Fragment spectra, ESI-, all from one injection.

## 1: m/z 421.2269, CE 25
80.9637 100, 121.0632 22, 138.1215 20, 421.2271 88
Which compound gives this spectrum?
Best ion formula, uncertain: C20H37O7S-. It comes off at 68 s.

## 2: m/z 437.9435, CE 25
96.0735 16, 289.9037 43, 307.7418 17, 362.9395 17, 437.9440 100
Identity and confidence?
Likely inorganic or metal-containing ion. It comes off at 72 s.

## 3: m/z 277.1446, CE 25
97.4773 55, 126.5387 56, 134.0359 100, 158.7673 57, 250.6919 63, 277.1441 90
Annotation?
The ion is C16H21O4-. A better scan would help confirm this. Some main peaks are unassigned, so the spectrum may be mixed. It comes off at 78 s.

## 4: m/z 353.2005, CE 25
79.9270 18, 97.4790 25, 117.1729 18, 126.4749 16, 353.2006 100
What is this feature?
Best ion formula, uncertain: C16H33O6S-. Another ion of the same compound would help confirm this. It comes off at 74 s.

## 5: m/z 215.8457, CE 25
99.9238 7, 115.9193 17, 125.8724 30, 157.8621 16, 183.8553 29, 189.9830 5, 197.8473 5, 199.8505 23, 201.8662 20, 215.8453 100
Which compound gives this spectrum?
Likely inorganic or metal-containing ion. It comes off at 67 s.

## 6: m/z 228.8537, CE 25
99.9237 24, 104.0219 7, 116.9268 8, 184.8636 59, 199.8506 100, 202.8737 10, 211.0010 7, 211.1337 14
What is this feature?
Likely inorganic or metal-containing ion. It comes off at 74 s.

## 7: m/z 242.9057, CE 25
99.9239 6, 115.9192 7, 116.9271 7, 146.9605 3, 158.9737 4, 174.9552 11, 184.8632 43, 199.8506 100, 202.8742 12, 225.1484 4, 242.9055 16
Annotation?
Likely inorganic or metal-containing ion. It comes off at 67 s.

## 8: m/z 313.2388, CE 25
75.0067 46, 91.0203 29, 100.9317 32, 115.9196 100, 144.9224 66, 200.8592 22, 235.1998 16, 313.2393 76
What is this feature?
Best ion formula, uncertain: C18H33O4-. A better scan would help confirm this. Some main peaks are unassigned, so the spectrum may be mixed. The spectrum may be mixed. It comes off at 71 s.

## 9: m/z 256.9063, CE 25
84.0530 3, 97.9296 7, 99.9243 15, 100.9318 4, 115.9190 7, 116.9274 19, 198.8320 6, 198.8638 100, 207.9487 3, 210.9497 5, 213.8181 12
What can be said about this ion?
Likely inorganic or metal-containing ion. The spectrum may be mixed. It comes off at 77 s.

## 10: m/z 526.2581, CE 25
96.9765 11, 140.0103 13, 242.0435 20 [C6H13NO7P-], 257.2256 20, 301.2175 100 [C20H29O2-]
Identity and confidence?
Ion C26H41NO8P-, likely [M-H]- of C26H42NO8P; structure open. It comes off at 77 s.
Candidates for C26H42NO8P [M-H]-, with the chance of each: 7% CCC=CCC=CCC=CCC=CCC=CCCCC(=O)OCC(COP(=O)(O)OCCN)OC=O (in silico); 3% CCC=CCC=CCC=CCC=CCC=CCCCC(=O)OC(COC=O)COP(=O)(O)OCCN (in silico); 90% not listed

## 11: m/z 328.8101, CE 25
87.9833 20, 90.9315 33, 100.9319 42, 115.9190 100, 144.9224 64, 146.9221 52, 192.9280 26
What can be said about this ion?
Likely inorganic or metal-containing ion. It comes off at 74 s.

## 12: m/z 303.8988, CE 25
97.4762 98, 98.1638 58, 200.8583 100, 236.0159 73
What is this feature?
Likely inorganic or metal-containing ion. A better scan would help confirm this. It comes off at 73 s.

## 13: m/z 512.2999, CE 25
97.4763 35, 125.8407 21, 181.5664 21, 186.4904 21, 227.2015 100 [C14H27O2-], 245.4113 25, 452.2769 55 [C21H43NO7P-]
What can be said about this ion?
A weak lead: LPC 14:0, C22H46NO7P, [M+HCOO]-. It comes off at 79 s.

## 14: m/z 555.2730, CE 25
99.9713 20, 152.9952 50 [C3H6O5P-], 283.2434 38 [C21H31-], 327.2331 100 [C22H31O2-], 482.9355 23, 555.2733 98 [C28H44O9P- precursor]
What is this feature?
Probably LPG 22:6, C28H45O9P, as [M-H]-. It comes off at 70 s.

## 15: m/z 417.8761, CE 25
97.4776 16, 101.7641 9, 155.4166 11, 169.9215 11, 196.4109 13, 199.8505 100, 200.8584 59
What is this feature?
Likely inorganic or metal-containing ion. A better scan would help confirm this. It comes off at 70 s.

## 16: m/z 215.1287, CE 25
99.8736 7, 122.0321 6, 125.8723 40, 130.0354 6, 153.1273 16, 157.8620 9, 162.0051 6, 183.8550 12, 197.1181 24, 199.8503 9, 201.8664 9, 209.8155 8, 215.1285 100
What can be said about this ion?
Best ion formula, uncertain: C11H19O4-. A better scan would help confirm this. It comes off at 79 s.

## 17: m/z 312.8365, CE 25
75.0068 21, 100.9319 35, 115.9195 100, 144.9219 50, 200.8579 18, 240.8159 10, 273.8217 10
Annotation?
Likely inorganic or metal-containing ion. The spectrum may be mixed. It comes off at 69 s.

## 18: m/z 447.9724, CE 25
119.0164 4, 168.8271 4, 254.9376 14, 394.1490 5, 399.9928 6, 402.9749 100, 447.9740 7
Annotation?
Likely inorganic or metal-containing ion. It comes off at 70 s.

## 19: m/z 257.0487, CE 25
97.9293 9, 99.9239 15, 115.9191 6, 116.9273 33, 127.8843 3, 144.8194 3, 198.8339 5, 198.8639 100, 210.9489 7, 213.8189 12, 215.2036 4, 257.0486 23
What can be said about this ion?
Likely inorganic or metal-containing ion. The spectrum may be mixed. It comes off at 75 s.

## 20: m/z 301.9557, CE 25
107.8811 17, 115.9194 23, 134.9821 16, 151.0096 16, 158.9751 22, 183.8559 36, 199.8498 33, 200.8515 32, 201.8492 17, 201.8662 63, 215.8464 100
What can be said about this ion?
Likely inorganic or metal-containing ion. It comes off at 72 s.

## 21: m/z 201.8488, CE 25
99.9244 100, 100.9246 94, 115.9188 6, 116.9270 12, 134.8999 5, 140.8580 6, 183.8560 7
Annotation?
Likely inorganic or metal-containing ion. The spectrum may be mixed. It comes off at 69 s.

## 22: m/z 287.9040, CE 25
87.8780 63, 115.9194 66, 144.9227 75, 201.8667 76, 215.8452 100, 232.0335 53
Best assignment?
Likely inorganic or metal-containing ion. A better scan would help confirm this. It comes off at 79 s.

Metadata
Instrument: Thermo Q Exactive Orbitrap
Study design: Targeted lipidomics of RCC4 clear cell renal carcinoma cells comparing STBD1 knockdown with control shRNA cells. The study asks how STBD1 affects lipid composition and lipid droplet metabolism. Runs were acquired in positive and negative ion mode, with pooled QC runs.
This injection: method: negative ion mode; run type: pooled QC; sample source: Renal cancer cells (RCC4) Factor Value[Ion; material: Renal cancer cells (RCC4)
Study: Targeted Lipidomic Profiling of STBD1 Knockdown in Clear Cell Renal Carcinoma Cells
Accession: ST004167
